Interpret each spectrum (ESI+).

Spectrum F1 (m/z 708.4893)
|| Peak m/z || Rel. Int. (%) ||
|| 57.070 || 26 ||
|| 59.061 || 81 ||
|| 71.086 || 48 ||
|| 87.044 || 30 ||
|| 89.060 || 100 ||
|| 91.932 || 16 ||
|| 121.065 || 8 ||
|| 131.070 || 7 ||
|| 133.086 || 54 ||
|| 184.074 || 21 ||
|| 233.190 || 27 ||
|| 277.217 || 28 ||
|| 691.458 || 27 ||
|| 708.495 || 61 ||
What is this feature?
Best ion formula, uncertain: C36H70NO12+. Confidence 0.61. tR 169 s.
Chance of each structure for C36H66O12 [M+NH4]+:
Octoxynol-11, CC(C)(C)CC(C)(C)c1ccc(OCCOCCOCCOCCOCCOCCOCCOCCOCCOCCOCCO)cc1, p=44%
CCCCCCCCc1ccc(OCCOCCOCCOCCOCCOCCOCCOCCOCCOCCOCCO)cc1, p=4%
other, p=52%
Peaks:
57.070: C4H9+
71.086: C5H11+
87.044: C4H7O2+
89.060: C4H9O2+
121.065: C8H9O+
131.070: C6H11O3+
133.086: C6H13O3+
233.190: C16H25O+
277.217: C18H29O2+
708.495: precursor

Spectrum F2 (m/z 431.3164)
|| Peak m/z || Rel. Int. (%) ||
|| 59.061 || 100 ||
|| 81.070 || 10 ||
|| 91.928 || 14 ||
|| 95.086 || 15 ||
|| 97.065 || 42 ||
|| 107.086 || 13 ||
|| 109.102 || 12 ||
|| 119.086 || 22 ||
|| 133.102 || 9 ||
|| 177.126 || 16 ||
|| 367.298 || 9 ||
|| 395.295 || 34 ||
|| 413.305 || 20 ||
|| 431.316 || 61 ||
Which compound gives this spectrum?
Best ion formula, uncertain: C27H43O4+. Likely class: Steroids and steroid derivatives. Confidence 0.78. tR 170 s.
Peaks:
81.070: C6H9+
95.086: C7H11+
97.065: C6H9O+
107.086: C8H11+
109.102: C8H13+
119.086: C9H11+
133.102: C10H13+
367.298: C26H39O+ loss of CH2O2 + H2O
395.295: C27H39O2+ loss of 2 H2O
413.305: C27H41O3+ loss of H2O
431.316: precursor

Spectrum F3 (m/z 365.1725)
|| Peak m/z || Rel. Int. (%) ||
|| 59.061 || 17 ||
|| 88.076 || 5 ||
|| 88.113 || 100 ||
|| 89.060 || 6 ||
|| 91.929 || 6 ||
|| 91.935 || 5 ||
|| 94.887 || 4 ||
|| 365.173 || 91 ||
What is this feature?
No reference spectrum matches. No confident formula. Small ions: 89.060 C4H9O2+, 88.113 C5H14N+, 88.076 C4H10NO+, 59.061 C2H7N2+. tR 165 s.

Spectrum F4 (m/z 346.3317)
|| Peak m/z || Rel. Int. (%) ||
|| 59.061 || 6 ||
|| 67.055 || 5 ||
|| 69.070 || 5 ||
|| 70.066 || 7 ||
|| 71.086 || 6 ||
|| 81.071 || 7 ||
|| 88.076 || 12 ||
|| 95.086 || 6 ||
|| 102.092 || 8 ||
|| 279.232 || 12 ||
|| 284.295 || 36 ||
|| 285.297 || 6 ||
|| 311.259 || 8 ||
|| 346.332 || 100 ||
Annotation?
Best ion formula, uncertain: C20H44NO3+. Confidence 0.80. tR 166 s.
Peaks:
67.055: C5H7+
69.070: C5H9+
71.086: C5H11+
81.071: C6H9+
95.086: C7H11+
284.295: C18H38NO+ loss of C2H6O2
346.332: precursor

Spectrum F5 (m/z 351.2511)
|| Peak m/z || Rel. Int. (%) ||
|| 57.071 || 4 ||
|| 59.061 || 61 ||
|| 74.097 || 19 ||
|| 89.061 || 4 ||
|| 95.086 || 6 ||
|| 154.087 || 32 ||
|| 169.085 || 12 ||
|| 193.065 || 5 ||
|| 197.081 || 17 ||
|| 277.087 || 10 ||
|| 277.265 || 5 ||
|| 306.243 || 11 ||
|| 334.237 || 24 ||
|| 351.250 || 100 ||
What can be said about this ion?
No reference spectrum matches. No confident formula. Small ions: 95.086 C7H11+, 89.061 C4H9O2+, 74.097 C4H12N+, 59.061 C2H7N2+, 57.071 C4H9+. tR 168 s.

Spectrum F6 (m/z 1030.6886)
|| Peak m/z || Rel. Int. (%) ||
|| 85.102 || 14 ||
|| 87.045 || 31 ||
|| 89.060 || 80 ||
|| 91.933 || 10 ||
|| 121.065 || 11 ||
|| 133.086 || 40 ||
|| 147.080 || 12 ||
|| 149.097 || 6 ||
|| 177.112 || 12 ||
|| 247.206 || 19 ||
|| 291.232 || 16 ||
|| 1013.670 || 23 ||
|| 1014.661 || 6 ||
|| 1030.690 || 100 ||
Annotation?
Tentatively CCCCCCCCCc1ccc(OCCOCCOCCOCCOCCOCCOCCOCCOCCOCCOCCOCCOCCOCCOCCOCCOCCOCCO)cc1 (C51H96O19, [M+NH4]+). Confidence 0.66. tR 170 s.
Chance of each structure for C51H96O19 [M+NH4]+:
CCCCCCCCCc1ccc(OCCOCCOCCOCCOCCOCCOCCOCCOCCOCCOCCOCCOCCOCCOCCOCCOCCOCCO)cc1, p=66%
other, p=34%
Peaks:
85.102: C6H13+
87.045: C4H7O2+
89.060: C4H9O2+
121.065: C8H9O+
133.086: C6H13O3+
147.080: C10H11O+
149.097: C10H13O+
177.112: C8H17O4+
247.206: C17H27O+
291.232: C19H31O2+
1013.670: C51H97O19+ loss of NH3
1014.661: C50H96NO19+ loss of CH4
1030.690: precursor

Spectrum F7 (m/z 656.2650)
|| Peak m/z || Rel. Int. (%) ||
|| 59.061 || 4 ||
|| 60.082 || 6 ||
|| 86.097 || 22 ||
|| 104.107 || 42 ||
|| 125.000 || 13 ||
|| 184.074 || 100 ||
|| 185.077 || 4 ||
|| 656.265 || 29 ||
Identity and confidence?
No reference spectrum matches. No confident formula. Small ions: 104.107 C5H14NO+, 86.097 C5H12N+, 60.082 C3H10N+. Often a marker: 104.107 (choline); isomers are possible. tR 168 s.

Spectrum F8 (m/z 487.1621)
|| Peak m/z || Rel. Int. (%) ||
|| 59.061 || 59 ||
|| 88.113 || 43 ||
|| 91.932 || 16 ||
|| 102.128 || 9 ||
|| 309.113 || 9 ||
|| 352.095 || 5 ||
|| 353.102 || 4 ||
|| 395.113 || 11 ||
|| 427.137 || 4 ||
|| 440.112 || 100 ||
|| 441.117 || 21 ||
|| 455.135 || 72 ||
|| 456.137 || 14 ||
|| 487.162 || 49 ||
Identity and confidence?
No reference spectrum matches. No confident formula. Small ions: 102.128 C6H16N+, 88.113 C5H14N+, 59.061 C2H7N2+. tR 165 s.

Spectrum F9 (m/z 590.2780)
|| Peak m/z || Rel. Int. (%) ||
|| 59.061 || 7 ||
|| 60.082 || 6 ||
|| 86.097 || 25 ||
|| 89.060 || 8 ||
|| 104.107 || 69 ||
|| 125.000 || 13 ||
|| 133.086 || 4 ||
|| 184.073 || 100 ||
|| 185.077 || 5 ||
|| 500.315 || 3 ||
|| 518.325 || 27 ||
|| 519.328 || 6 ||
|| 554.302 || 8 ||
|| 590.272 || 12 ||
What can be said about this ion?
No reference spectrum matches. Tentative formulas, best first: C32H45KN3O3S+ (90% of fragment height). Top candidate: [M+K]+ of C32H45N3O3S. Assuming C32H45KN3O3S+: peaks explained: 125.000 C4H6KO2+, 104.107 C5H14NO+, 86.097 C5H12N+, 60.082 C3H10N+, 59.061 C2H7N2+. tR 168 s.

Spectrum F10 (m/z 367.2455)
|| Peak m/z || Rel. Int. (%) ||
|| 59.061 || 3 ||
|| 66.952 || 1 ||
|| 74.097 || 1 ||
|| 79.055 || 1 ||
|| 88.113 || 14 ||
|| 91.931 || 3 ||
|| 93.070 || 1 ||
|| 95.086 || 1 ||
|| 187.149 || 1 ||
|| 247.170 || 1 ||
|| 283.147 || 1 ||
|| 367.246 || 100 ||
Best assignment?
Best ion formula, uncertain: C19H36NaO5+. This ion alone may not settle the call. tR 167 s.

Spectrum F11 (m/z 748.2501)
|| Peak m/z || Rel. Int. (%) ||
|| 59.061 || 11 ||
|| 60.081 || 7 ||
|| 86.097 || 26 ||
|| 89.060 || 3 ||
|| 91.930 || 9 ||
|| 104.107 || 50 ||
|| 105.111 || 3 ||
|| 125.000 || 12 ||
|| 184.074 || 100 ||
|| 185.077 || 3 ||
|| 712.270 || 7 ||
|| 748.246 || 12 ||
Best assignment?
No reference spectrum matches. No confident formula. Small ions: 104.107 C5H14NO+, 86.097 C5H12N+, 60.081 C3H10N+, 59.061 C2H7N2+. Often a marker: 104.107 (choline); isomers are possible. tR 166 s.

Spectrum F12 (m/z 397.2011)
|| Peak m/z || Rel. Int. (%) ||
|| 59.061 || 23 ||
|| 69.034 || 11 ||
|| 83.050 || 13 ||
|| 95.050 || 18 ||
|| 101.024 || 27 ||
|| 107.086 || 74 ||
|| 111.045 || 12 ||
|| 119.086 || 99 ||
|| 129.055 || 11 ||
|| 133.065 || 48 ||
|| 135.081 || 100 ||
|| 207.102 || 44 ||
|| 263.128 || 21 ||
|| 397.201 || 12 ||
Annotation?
C24H29O5+; most likely C24H28O5 as [M+H]+. No structure assigned. Confidence 0.74. tR 167 s.
Peaks:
69.034: C4H5O+
83.050: C5H7O+
95.050: C6H7O+
101.024: C4H5O3+
107.086: C8H11+
111.045: C6H7O2+
119.086: C9H11+
129.055: C6H9O3+
133.065: C9H9O+
135.081: C9H11O+
207.102: C12H15O3+
263.128: C15H19O4+
397.201: precursor

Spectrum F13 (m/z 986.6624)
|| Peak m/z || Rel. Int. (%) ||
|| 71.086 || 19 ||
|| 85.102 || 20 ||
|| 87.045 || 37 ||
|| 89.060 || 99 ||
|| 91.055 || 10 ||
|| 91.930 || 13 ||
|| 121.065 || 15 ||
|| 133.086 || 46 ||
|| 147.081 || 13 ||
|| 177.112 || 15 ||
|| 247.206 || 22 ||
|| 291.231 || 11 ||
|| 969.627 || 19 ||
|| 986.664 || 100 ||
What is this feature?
[M+NH4]+ of C49H92O18; a weak lead is CCCCCCCCCc1ccc(OCCOCCOCCOCCOCCOCCOCCOCCOCCOCCOCCOCCOCCOCCOCCOCCOCCO)cc1 or something close to it. Confidence 0.52. tR 171 s.
Chance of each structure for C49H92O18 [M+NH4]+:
CCCCCCCCCc1ccc(OCCOCCOCCOCCOCCOCCOCCOCCOCCOCCOCCOCCOCCOCCOCCOCCOCCO)cc1, p=37%
CCCCCCC(C)(C)c1ccc(OCCOCCOCCOCCOCCOCCOCCOCCOCCOCCOCCOCCOCCOCCOCCOCCOCCO)cc1, p=8%
CCCCCC(C)(CC)c1ccc(OCCOCCOCCOCCOCCOCCOCCOCCOCCOCCOCCOCCOCCOCCOCCOCCOCCO)cc1, p=7%
other, p=48%
Peaks:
71.086: C5H11+
85.102: C6H13+
87.045: C4H7O2+
89.060: C4H9O2+
91.055: C7H7+
121.065: C8H9O+
133.086: C6H13O3+
147.081: C10H11O+
177.112: C8H17O4+
247.206: C17H27O+
291.231: C19H31O2+
986.664: precursor

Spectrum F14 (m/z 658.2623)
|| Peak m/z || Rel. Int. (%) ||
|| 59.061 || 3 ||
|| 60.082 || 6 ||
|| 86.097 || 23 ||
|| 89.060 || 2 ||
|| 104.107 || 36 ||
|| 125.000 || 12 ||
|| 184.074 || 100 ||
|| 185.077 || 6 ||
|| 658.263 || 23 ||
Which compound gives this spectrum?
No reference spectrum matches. No confident formula. Small ions: 104.107 C5H14NO+, 86.097 C5H12N+, 60.082 C3H10N+. Often a marker: 104.107 (choline); isomers are possible. tR 167 s.

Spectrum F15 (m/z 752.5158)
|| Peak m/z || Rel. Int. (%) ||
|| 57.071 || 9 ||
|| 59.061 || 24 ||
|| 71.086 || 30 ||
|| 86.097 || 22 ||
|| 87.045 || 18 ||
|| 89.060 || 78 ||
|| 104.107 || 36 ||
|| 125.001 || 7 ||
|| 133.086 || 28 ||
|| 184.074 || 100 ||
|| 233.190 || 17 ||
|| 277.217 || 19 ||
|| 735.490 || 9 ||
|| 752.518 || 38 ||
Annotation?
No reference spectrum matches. No confident formula. Small ions: 104.107 C5H14NO+, 89.060 C4H9O2+, 87.045 C4H7O2+, 86.097 C5H12N+, 71.086 C5H11+, 59.061 C2H7N2+, 57.071 C4H9+. Often a marker: 104.107 (choline), 89.060 (polyethylene glycol unit); isomers are possible. tR 166 s.

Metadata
Organism or sample type: Homo sapiens
MS platform: Q-Exactive
Preparation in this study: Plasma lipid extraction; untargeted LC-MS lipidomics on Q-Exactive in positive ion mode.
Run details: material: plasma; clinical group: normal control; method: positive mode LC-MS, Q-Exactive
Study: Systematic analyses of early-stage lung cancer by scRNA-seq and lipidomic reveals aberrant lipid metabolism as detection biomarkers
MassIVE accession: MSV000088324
